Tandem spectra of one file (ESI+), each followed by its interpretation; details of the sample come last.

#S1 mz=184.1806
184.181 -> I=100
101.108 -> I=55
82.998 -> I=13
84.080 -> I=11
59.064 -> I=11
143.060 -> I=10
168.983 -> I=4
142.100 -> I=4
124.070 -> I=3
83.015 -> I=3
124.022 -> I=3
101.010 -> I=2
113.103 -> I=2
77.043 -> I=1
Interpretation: Tentative composition C10H22N3+. This ion alone may not settle the call. (p = 0.83). Elutes at 393 s.
Fragment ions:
- 84.080 C5H10N+
- 101.108 C5H13N2+
- 184.181 precursor

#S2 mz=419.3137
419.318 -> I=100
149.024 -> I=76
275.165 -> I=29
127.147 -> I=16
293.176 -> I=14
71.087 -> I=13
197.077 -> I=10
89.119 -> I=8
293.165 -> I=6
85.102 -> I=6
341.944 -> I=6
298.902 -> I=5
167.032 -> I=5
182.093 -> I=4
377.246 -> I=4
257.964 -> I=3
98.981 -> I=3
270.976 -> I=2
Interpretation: [M+H]+ of C26H42O4; probably Diisononyl phthalate, CC(C)CCCCCCOC(=O)c1ccccc1C(=O)OCCCCCCC(C)C or a near isomer. (p = 0.74). Elutes at 396 s.
Structure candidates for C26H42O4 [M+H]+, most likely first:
- Diisononyl phthalate, CC(C)CCCCCCOC(=O)c1ccccc1C(=O)OCCCCCCC(C)C: 0.74
- Bis(3,5,5-trimethylhexyl) phthalate, CC(CCOC(=O)c1ccccc1C(=O)OCCC(C)CC(C)(C)C)CC(C)(C)C: 0.08
- none of these: 0.18
Fragment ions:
- 85.102 C6H13+
- 127.147 C9H19+
- 149.024 C8H5O3+
- 275.165 C17H23O3+
- 293.176 C17H25O4+
- 419.318 precursor

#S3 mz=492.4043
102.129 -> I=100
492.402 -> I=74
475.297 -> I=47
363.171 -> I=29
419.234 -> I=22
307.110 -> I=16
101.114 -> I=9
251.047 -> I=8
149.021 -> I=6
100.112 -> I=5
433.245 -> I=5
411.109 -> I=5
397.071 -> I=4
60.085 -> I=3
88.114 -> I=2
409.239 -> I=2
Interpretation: Small ions: 102.129 C6H16N+, 100.112 C6H14N+. Elutes at 397 s.

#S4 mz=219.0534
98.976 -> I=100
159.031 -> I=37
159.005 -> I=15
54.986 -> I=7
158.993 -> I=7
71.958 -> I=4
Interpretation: Reads as metal adduct ion. (p = 0.60). Elutes at 398 s.

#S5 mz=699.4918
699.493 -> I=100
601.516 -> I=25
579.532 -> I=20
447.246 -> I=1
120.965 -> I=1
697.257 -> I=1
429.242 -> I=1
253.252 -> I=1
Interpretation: C37H73NaO8P+; most likely C37H73O8P as [M+Na]+. No structure assigned. (p = 0.80). Elutes at 400 s.
Fragment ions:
- 579.532 C35H72NaO4+
- 601.516 C37H70NaO4+
- 699.493 precursor

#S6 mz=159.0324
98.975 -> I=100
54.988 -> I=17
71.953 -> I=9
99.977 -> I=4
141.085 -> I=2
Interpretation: Reads as inorganic or metal-containing ion. (p = 0.80). Elutes at 406 s.

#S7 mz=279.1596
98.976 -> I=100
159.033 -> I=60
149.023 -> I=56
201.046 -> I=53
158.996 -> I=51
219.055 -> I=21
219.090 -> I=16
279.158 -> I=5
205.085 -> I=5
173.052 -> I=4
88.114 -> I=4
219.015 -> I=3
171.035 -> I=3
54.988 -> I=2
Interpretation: Tentative composition C16H23O4+. May be an in-source fragment. Some main peaks are unassigned, so the spectrum may be mixed. Elutes at 409 s.

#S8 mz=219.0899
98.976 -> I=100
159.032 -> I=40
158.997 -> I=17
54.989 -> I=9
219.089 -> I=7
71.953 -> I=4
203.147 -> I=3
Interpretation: Reads as metal adduct ion. (p = 0.71). Elutes at 414 s.

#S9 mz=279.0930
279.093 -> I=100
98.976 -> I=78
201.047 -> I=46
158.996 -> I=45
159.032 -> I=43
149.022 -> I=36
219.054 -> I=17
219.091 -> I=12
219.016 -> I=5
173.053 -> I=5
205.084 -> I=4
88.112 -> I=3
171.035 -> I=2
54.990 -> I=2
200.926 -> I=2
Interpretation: Composition C18H16OP+; not identified further. Some main peaks are unassigned, so the spectrum may be mixed. Elutes at 419 s.

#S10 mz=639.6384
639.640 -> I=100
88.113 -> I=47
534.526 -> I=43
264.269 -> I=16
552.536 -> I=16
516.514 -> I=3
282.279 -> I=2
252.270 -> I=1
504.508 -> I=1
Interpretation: Small ions: 88.113 C5H14N+. Candidate ion formulas, none certain: C40H83N2O3+ (65% of fragment height). Elutes at 422 s.

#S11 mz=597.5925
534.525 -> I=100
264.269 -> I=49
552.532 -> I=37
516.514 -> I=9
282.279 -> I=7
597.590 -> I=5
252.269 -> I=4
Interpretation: Probably Cer 37:1;O2, C37H73NO3, as [M+NH4]+. (p = 0.81). Elutes at 424 s.
Fragment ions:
- 252.269 C17H34N+
- 264.269 C18H34N+
- 282.279 C18H36NO+
- 516.514 C35H66NO+
- 534.525 C35H68NO2+
- 552.532 C35H70NO3+
- 597.590 precursor

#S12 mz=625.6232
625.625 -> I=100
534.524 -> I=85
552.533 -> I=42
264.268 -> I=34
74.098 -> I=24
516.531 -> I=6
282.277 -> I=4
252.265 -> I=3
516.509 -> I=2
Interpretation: Candidate ion formulas, none certain: C39H81N2O3+ (46% of fragment height). Elutes at 424 s.

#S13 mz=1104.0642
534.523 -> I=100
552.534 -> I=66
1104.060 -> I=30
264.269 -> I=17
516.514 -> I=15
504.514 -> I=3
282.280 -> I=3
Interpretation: Tentative composition C70H139N2O6+. Some main peaks are unassigned, so the spectrum may be mixed. Elutes at 424 s.

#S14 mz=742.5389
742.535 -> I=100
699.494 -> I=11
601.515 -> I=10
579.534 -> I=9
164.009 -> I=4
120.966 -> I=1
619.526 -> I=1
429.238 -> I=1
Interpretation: A weak lead: PE 34:0, C39H78NO8P, [M+Na]+. (p = 0.66). Elutes at 434 s.
Fragment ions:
- 164.009 C2H8NNaO4P+
- 429.238 C20H39NaO6P+
- 601.515 C37H70NaO4+
- 619.526 C37H72NaO5+
- 699.494 C37H73NaO8P+
- 742.535 precursor

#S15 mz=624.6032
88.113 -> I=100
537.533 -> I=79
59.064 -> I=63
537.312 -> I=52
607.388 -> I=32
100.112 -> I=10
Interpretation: Small ions: 100.112 C6H14N+, 88.113 C5H14N+. Elutes at 447 s.

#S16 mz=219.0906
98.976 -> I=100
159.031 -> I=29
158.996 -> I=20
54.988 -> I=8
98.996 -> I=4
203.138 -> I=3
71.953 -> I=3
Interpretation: Reads as metal adduct ion. (p = 0.71). Elutes at 447 s.

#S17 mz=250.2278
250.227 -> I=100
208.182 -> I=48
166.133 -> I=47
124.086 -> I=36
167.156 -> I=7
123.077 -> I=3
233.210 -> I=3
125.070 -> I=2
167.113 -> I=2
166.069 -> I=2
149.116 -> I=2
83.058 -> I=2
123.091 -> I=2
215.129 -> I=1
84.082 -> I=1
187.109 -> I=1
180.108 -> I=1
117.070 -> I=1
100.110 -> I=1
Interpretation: Precursor loses C3H6 to 208.182. Small ions: 167.156 C10H19N2+. Elutes at 448 s.

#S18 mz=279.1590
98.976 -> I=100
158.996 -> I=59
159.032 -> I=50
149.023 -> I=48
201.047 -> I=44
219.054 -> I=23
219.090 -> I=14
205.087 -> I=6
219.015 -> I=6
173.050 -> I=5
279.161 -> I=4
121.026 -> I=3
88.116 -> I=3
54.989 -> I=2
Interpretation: Tentative composition C16H23O4+. May be an in-source fragment. Some main peaks are unassigned, so the spectrum may be mixed. Elutes at 448 s.

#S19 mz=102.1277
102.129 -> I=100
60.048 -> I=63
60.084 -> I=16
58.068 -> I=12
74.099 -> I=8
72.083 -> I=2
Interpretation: Tentative composition C6H16N+. Elutes at 450 s.

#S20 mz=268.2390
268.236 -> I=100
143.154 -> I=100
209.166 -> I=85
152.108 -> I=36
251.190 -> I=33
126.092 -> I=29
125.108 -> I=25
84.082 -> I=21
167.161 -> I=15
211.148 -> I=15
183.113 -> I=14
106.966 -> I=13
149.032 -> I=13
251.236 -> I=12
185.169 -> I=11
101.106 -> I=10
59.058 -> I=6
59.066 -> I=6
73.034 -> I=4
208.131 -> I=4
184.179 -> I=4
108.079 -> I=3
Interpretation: Precursor loses C3H9N to 209.166. Small ions: 152.108 C9H14NO+, 143.154 C8H19N2+, 126.092 C7H12NO+, 125.108 C7H13N2+, 84.082 C5H10N+. Candidate ion formulas, none certain: C15H30N3O+ (51% of fragment height). Elutes at 450 s.

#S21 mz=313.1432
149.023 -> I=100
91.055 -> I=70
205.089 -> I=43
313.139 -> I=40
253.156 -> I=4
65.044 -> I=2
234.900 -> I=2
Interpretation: [M+H]+ of C19H20O4; probably Benzyl butyl phthalate, CCCCOC(=O)c1ccccc1C(=O)OCc1ccccc1 or a near isomer. (p = 0.81). Elutes at 450 s.
Structure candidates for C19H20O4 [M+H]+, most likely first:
- Benzyl butyl phthalate, CCCCOC(=O)c1ccccc1C(=O)OCc1ccccc1: 0.45
- none of these: 0.55
Fragment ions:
- 91.055 C7H7+
- 149.023 C8H5O3+

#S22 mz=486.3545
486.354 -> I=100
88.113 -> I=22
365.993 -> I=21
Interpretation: Tentative composition C28H49NNaO4+. This ion alone may not settle the call. (p = 0.83). Elutes at 451 s.
Fragment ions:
- 88.113 C5H14N+
- 486.354 precursor

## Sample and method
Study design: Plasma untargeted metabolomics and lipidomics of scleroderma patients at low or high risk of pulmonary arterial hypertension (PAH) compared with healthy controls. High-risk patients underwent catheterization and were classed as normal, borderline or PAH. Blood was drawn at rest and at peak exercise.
Material: lipid standards
Method: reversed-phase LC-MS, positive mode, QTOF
Run type: standard
Data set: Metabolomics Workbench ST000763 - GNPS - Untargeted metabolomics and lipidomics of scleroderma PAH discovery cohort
